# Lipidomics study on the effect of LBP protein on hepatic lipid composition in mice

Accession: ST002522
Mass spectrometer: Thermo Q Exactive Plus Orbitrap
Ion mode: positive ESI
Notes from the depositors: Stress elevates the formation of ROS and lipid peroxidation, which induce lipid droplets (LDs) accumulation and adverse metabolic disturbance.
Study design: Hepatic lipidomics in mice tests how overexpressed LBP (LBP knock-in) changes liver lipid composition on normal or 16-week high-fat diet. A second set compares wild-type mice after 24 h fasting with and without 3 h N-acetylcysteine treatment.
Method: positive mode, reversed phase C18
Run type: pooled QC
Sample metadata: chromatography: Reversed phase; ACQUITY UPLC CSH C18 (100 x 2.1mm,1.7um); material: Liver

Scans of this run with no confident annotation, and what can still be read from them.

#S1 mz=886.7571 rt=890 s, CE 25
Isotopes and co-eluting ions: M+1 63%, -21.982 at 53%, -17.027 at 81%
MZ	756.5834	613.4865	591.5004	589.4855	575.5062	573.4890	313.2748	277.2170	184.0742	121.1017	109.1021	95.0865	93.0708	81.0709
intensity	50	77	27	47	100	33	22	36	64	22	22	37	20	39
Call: Fragments with one fitting formula: 121.1017 C9H13+, 109.1021 C8H13+, 95.0865 C7H11+, 93.0708 C7H9+, 81.0709 C6H9+.

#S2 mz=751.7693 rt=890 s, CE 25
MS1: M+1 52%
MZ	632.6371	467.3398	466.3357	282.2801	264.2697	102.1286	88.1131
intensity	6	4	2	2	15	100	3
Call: Fragments with one fitting formula: 102.1286 C6H16N+. Formula candidates: C48H99N2O3+, score 0.47.

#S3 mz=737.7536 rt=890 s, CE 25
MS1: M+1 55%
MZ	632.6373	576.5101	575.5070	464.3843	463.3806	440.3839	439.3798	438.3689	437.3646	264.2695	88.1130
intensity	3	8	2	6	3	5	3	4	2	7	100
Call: Fragments with one fitting formula: 88.1130 C5H14N+. Formula candidates: C47H97N2O3+, score 0.43.

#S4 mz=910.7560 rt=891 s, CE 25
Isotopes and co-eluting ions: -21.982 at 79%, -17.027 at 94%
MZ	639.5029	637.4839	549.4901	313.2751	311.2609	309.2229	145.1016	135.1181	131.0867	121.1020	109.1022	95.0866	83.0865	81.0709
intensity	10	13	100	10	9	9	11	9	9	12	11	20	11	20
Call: Best ion formula, uncertain: C57H100NO7+. A better scan would help confirm this.

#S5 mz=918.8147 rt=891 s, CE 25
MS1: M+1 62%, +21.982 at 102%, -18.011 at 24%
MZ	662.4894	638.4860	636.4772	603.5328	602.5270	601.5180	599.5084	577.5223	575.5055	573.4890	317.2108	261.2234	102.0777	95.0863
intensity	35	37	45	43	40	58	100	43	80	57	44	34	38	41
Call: Best ion formula, uncertain: C57H108NO7+. A better scan would help confirm this.

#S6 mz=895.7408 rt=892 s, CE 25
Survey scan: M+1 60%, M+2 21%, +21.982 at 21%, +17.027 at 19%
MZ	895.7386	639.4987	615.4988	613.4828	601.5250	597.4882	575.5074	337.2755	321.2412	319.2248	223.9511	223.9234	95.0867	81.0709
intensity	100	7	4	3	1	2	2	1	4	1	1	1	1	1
ann	C55H100NaO7+ (precursor)	C39H68NaO5+	C37H68NaO5+	-	C39H69O4+	C37H66NaO4+	-	-	-	-	-	-	C7H11+	C6H9+
Call: Best ion formula, uncertain: C55H100NaO7+.

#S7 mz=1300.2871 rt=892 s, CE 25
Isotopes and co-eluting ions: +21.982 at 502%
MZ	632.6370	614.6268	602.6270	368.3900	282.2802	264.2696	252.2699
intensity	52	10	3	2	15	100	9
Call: Composition C84H167N2O6+; not identified further.

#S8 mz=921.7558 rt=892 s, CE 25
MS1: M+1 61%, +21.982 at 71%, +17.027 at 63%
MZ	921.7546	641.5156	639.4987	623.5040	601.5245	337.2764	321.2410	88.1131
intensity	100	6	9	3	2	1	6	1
ann	C57H102NaO7+ (precursor)	C39H70NaO5+	C39H68NaO5+	C39H68NaO4+	C39H69O4+	C21H37O3+	-	-
Call: Best ion formula, uncertain: C57H102NaO7+.

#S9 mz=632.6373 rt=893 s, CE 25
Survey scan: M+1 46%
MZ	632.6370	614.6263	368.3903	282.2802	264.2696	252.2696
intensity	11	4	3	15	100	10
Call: Composition C42H82NO2+; not identified further.

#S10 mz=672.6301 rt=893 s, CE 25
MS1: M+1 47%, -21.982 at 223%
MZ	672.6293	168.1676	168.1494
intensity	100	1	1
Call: Composition C42H83NNaO3+; not identified further. Another ion of the same compound would help confirm this.

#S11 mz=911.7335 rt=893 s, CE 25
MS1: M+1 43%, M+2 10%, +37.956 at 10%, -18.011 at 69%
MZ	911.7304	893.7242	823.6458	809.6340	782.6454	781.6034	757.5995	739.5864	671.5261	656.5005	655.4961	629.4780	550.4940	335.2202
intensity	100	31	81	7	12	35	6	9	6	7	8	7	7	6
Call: Precursor loses H2O to 893.7242.

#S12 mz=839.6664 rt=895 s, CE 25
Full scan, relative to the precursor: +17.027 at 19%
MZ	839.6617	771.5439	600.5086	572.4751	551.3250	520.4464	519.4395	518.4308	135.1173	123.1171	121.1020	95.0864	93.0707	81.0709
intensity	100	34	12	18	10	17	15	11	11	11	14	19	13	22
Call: Fragments with one fitting formula: 121.1020 C9H13+, 95.0864 C7H11+, 93.0707 C7H9+, 81.0709 C6H9+.

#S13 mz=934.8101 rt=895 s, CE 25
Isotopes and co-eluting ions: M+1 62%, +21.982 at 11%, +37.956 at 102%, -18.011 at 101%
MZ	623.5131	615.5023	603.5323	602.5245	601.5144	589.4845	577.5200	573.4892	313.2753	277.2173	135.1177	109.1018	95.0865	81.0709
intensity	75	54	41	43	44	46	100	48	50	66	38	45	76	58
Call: Fragments with one fitting formula: 135.1177 C10H15+, 109.1018 C8H13+, 95.0865 C7H11+, 81.0709 C6H9+.

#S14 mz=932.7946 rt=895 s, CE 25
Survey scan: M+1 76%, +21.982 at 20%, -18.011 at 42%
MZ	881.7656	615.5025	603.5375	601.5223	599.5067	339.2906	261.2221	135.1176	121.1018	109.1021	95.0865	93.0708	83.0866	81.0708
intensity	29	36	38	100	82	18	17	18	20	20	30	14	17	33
ann	-	C39H67O5+	C39H71O4+	C39H69O4+	C39H67O4+	-	-	C10H15+	C9H13+	C8H13+	C7H11+	C7H9+	C6H11+	C6H9+
Call: C57H106NO8+; most likely C57H102O8 as [M+NH4]+. No structure assigned. Class: Glycerolipids.

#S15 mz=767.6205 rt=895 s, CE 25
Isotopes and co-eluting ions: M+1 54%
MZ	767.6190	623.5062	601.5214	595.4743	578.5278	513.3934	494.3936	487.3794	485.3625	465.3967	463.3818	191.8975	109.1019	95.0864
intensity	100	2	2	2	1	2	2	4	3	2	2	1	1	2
ann	C47H84NaO6+ (precursor)	C39H68NaO4+	C37H70NaO4+	C37H64NaO4+	-	-	-	C29H52NaO4+	C29H50NaO4+	-	C29H51O4+	-	C8H13+	C7H11+
Call: C47H84NaO6+; most likely C47H84O6 as [M+Na]+. No structure assigned. Class: Glycerolipids.

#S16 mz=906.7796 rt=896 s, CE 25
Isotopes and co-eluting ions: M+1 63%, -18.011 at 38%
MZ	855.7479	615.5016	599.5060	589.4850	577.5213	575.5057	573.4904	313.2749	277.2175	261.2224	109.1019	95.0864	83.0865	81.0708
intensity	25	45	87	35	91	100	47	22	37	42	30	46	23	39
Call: Composition C55H104NO8+; not identified further.

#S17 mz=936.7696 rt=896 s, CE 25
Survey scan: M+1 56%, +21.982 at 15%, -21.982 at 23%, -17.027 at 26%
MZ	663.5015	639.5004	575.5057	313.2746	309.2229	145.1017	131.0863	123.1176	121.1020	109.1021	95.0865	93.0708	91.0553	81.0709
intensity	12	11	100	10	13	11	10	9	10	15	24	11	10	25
ann	C43H67O5+	-	-	-	C22H29O+	C11H13+	C10H11+	C9H15+	C9H13+	C8H13+	C7H11+	C7H9+	C7H7+	C6H9+
Call: Best ion formula, uncertain: C59H102NO7+.

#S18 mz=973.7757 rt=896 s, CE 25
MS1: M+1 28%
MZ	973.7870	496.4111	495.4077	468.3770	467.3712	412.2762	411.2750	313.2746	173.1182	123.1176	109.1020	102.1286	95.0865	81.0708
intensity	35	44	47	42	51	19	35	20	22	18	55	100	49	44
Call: Fragments with one fitting formula: 123.1176 C9H15+, 109.1020 C8H13+, 102.1286 C6H16N+, 95.0865 C7H11+, 81.0708 C6H9+.

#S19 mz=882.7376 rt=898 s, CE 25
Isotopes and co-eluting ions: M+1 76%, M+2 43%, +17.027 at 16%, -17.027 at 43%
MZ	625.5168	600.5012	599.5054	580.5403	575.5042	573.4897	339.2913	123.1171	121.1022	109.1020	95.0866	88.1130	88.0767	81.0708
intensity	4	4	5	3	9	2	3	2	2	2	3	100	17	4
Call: Fragments with one fitting formula: 88.1130 C5H14N+, 88.0767 C4H10NO+.

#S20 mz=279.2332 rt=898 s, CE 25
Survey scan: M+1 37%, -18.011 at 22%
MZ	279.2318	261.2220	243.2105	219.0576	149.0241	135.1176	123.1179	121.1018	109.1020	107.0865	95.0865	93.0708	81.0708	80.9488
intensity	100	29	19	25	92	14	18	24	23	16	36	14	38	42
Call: Composition C18H31O2+; not identified further.

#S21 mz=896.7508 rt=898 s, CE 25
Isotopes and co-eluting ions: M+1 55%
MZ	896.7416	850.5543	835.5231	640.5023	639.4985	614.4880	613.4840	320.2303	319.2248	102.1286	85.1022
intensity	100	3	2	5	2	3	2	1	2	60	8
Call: Fragments with one fitting formula: 102.1286 C6H16N+, 85.1022 C6H13+.

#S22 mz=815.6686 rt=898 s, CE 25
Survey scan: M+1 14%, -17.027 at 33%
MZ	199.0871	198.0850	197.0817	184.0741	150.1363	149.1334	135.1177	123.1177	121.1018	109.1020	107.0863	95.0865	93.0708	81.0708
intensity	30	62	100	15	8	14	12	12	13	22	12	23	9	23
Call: Fragments with one fitting formula: 149.1334 C11H17+, 135.1177 C10H15+, 123.1177 C9H15+, 121.1018 C9H13+, 109.1020 C8H13+, 107.0863 C8H11+, 95.0865 C7H11+, 93.0708 C7H9+, 81.0708 C6H9+.

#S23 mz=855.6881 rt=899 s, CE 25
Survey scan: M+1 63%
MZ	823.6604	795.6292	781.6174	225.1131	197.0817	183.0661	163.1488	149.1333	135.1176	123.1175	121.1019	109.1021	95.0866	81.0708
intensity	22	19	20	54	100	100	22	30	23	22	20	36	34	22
ann	-	-	C48H86KO5+ loss of C4H10O	C12H17O4+	C10H13O4+	C9H11O4+	C12H19+	C11H17+	C10H15+	C9H15+	C9H13+	C8H13+	C7H11+	C6H9+
Call: Best ion formula, uncertain: C52H96KO6+.

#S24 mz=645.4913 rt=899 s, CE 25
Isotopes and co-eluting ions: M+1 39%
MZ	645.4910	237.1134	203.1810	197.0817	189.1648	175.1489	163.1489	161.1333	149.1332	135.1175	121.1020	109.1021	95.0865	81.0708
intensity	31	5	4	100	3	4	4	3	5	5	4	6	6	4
ann	C41H66NaO4+ (precursor)	C13H17O4+	-	C10H13O4+	-	-	-	-	C11H17+	C10H15+	-	C8H13+	C7H11+	-
Call: Best ion formula, uncertain: C41H66NaO4+. Another ion of the same compound would help confirm this.

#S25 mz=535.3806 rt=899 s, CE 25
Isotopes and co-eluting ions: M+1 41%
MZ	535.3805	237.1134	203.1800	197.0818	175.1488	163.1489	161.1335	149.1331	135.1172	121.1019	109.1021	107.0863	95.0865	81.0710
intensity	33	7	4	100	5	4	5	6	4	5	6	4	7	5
ann	C35H51O4+ (precursor)	C13H17O4+	-	C10H13O4+	C13H19+	C12H19+	C12H17+	C11H17+	C10H15+	C9H13+	C8H13+	-	C7H11+	C6H9+
Call: Best ion formula, uncertain: C35H51O4+.

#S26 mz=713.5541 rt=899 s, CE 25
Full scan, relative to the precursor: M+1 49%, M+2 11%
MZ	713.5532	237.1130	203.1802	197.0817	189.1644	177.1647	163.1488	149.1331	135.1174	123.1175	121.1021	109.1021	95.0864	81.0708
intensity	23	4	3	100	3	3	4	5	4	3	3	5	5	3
ann	C48H73O4+ (precursor)	-	-	C10H13O4+	-	-	-	C11H17+	-	-	-	C8H13+	C7H11+	-
Call: Best ion formula, uncertain: C48H73O4+.

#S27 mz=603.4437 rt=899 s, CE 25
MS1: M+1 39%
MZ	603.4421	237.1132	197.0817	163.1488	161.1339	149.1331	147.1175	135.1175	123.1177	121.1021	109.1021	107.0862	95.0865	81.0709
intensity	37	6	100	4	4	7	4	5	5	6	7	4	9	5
ann	C40H59O4+ (precursor)	C13H17O4+	C10H13O4+	-	-	C11H17+	-	C10H15+	C9H15+	C9H13+	C8H13+	C8H11+	C7H11+	C6H9+
Call: Best ion formula, uncertain: C40H59O4+.

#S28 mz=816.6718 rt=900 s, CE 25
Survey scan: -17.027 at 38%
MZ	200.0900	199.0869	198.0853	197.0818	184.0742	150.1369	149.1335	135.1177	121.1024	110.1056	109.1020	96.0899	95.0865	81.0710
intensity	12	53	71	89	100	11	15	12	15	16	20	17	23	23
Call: Fragments with one fitting formula: 149.1335 C11H17+, 135.1177 C10H15+, 121.1024 C9H13+, 109.1020 C8H13+, 95.0865 C7H11+, 81.0710 C6H9+.

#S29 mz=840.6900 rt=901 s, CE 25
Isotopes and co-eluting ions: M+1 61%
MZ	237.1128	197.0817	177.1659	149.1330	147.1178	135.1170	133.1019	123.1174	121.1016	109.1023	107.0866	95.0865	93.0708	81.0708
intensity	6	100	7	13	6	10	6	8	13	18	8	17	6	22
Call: Fragments with one fitting formula: 147.1178 C11H15+, 133.1019 C10H13+, 123.1174 C9H15+, 121.1016 C9H13+, 109.1023 C8H13+, 107.0866 C8H11+, 95.0865 C7H11+, 93.0708 C7H9+, 81.0708 C6H9+.
